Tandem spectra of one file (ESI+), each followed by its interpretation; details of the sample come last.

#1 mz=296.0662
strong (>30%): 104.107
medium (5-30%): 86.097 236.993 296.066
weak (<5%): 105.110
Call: Peaks explained: 236.993 C5H11KO6P+, 104.107 C5H14NO+. Likely Glycero-3-phosphocholine, C[N+](C)(C)CCOP(=O)([O-])OCC(O)CO (C8H20NO6P, [M+K]+). Likely class: Glycerophospholipids. Estimated probability 0.87. RT = 0.2 min.
Chance of each structure for C8H20NO6P [M+K]+: Glycero-3-phosphocholine, C[N+](C)(C)CCOP(=O)([O-])OCC(O)CO: 87%; other: 13%

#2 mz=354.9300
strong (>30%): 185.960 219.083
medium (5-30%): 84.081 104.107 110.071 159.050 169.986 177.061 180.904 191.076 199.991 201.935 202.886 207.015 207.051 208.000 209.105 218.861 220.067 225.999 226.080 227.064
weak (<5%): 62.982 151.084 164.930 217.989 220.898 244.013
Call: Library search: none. Formula: undetermined. Low-mass fragments fit 110.071 C5H8N3+, 104.107 C5H14NO+, 84.081 C5H10N+. RT = 0.2 min

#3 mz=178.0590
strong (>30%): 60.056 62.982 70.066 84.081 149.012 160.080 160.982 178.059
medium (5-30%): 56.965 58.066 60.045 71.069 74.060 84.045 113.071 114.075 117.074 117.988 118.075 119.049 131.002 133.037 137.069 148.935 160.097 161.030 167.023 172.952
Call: Peaks explained: 70.066 C4H8N+, 60.045 C2H6NO+. The ion is C6H9N3NaO2+. Much of the strong signal is not assigned to this ion. RT = 0.2 min

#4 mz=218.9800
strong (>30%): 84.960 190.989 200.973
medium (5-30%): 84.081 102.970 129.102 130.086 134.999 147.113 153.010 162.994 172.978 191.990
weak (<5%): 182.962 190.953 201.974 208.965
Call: Likely inorganic or metal-containing ion. A better scan would help confirm this. Estimated probability 0.78. RT = 0.2 min

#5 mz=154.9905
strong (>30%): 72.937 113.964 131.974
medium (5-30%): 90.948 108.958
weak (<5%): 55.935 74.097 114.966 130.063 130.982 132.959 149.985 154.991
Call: Likely inorganic or metal-containing ion. Estimated probability 0.80. RT = 0.0 min

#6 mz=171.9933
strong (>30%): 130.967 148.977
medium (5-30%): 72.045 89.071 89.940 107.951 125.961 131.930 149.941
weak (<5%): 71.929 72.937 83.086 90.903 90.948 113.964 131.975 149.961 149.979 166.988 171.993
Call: Likely inorganic or metal-containing ion. Estimated probability 0.80. RT = 0.1 min

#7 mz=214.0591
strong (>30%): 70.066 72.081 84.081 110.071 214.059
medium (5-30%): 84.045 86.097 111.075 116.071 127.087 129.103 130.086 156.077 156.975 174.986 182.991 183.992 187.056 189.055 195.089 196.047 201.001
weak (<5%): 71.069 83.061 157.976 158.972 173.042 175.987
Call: Fragments: 110.071 C5H8N3+, 70.066 C4H8N+. Tentatively Citrulline, NC(=O)NCCCC(N)C(=O)O (C6H13N3O3, [M+K]+). Estimated probability 0.64. RT = 0.3 min.
Chance of each structure for C6H13N3O3 [M+K]+: Citrulline, NC(=O)NCCCC(N)C(=O)O: 64%; other: 36%

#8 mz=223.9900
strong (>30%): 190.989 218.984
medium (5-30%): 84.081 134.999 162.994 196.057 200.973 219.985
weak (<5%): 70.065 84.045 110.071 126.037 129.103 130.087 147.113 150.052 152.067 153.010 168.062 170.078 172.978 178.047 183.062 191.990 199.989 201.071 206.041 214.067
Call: Likely metal adduct ion. Estimated probability 0.58. RT = 0.2 min

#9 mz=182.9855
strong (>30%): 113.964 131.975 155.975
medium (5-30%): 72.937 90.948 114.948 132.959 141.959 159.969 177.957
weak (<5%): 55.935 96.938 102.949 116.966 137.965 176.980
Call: Likely inorganic or metal-containing ion. Estimated probability 0.80. RT = 0.1 min

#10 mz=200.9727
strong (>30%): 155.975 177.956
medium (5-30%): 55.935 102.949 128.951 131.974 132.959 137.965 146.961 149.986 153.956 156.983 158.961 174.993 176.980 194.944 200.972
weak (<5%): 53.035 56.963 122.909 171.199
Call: Likely inorganic or metal-containing ion. Estimated probability 0.80. RT = 0.1 min

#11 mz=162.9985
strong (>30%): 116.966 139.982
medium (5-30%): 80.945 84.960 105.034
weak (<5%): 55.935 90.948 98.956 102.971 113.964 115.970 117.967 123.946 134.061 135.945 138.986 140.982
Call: Likely inorganic or metal-containing ion. Estimated probability 0.80. RT = 0.1 min

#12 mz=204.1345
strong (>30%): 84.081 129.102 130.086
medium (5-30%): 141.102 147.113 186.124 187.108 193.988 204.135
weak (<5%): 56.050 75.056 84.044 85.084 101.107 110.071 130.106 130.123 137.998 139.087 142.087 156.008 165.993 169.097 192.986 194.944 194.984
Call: Fragment formulas: 147.113 C6H15N2O2+, 130.086 C6H12NO2+, 129.102 C6H13N2O+, 84.081 C5H10N+. [M+H]+ of C8H17N3O3; a weak lead is GK dipeptide, NCCCCC(NC(=O)CN)C(=O)O or something close to it. Likely class: Carboxylic acids and derivatives. Estimated probability 0.51. RT = 0.2 min.
Chance of each structure for C8H17N3O3 [M+H]+: GK dipeptide, NCCCCC(NC(=O)CN)C(=O)O: 51%; lysylglycine, NCCCCC(N)C(=O)NCC(=O)O: 10%; other: 39%

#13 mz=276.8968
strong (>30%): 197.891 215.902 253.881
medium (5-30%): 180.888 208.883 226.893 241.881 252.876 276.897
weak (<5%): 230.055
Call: Likely inorganic or metal-containing ion. Estimated probability 0.80. RT = 0.1 min

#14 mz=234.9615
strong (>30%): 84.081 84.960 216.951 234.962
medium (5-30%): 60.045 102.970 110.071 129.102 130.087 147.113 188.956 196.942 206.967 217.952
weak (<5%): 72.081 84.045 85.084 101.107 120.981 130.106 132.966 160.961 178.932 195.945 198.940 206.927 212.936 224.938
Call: Likely inorganic or metal-containing ion. A better scan would help confirm this. Estimated probability 0.78. RT = 0.2 min

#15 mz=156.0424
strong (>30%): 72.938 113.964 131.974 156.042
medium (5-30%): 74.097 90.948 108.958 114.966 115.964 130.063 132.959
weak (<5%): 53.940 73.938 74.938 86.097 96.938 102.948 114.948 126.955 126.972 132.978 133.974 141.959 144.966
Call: Likely inorganic or metal-containing ion. A better scan would help confirm this. Estimated probability 0.77. RT = 0.1 min

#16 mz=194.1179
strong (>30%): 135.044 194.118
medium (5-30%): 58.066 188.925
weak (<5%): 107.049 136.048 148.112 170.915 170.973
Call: Main product ions: 135.044 C8H7O2+, 58.066 C3H8N+. Tentatively (4-carboxyphenyl)methyl-trimethylazanium, C[N+](C)(C)Cc1ccc(C(=O)O)cc1 (C11H16NO2, [M]+). Estimated probability 0.57. RT = 0.1 min.
Chance of each structure for C11H16NO2 [M]+: (4-carboxyphenyl)methyl-trimethylazanium, C[N+](C)(C)Cc1ccc(C(=O)O)cc1: 57%; (3-carboxyphenyl)methyl-trimethylazanium, C[N+](C)(C)Cc1cccc(C(=O)O)c1: 6%; other: 37%

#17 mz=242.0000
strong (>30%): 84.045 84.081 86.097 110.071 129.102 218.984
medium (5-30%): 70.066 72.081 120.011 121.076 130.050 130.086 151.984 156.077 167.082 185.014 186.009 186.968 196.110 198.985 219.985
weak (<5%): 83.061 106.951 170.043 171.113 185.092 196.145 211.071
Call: Likely inorganic or metal-containing ion. A better scan would help confirm this. Estimated probability 0.78. RT = 0.2 min

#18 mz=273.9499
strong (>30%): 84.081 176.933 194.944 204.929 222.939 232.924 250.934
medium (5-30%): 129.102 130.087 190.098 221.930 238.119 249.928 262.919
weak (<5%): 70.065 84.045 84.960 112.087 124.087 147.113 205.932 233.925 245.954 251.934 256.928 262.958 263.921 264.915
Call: Likely inorganic or metal-containing ion. Estimated probability 0.80. RT = 0.2 min

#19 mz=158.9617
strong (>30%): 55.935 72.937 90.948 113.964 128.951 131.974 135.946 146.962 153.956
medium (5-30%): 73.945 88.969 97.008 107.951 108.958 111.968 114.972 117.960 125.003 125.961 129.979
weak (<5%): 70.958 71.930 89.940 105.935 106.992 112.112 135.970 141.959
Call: Likely inorganic or metal-containing ion. Estimated probability 0.80. RT = 0.0 min

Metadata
Organism or sample type: Mus musculus
Mass spectrometer: Q Exactive
Method: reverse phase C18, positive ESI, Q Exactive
Extract: methanol-water (1:1)
Material: caecum
Dataset: ABX 3D Mouse Plates 1-16
